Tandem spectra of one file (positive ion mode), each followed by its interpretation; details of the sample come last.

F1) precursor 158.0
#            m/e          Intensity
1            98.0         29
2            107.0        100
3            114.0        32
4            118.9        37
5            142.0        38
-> Likely inorganic or metal-containing ion. It comes off at 1.3 min.

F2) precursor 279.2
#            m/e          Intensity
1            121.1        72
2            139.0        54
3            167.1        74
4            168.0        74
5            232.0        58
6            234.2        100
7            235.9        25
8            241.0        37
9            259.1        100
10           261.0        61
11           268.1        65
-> Tentative composition C15H23N2O3+. This scan alone may not settle the call. It comes off at 2.4 min.

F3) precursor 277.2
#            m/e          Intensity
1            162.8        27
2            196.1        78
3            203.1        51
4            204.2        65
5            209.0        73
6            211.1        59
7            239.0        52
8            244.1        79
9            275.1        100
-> Tentative composition C16H30NaO2+. This ion alone may not settle the call. It comes off at 4.9 min.

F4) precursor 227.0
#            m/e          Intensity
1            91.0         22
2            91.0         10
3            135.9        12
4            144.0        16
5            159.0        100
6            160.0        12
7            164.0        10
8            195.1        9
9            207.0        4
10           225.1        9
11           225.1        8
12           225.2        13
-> Likely inorganic or metal-containing ion. It comes off at 9.2 min.

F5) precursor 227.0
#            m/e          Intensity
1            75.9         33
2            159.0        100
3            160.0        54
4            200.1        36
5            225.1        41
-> Likely inorganic or metal-containing ion. It comes off at 9.4 min.

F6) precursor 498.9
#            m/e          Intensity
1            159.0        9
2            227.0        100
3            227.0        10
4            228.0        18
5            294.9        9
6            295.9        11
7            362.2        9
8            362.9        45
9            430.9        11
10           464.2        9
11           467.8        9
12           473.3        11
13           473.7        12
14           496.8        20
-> Likely inorganic or metal-containing ion. It comes off at 9.8 min.

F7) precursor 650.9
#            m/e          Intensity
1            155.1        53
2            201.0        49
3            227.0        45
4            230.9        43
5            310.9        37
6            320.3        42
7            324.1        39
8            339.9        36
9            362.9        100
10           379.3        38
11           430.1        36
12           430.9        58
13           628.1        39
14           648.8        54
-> Likely inorganic or metal-containing ion. It comes off at 10.0 min.

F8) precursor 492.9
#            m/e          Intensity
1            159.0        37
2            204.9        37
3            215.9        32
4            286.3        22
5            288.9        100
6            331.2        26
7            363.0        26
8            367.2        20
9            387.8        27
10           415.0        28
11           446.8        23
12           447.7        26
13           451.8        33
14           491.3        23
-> Likely inorganic or metal-containing ion. It comes off at 10.0 min.

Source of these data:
Organism: Homo sapiens
Acquired on: maXis
Preparation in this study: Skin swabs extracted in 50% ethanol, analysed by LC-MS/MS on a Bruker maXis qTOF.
Material: facial skin swab
Time: day 4
Title: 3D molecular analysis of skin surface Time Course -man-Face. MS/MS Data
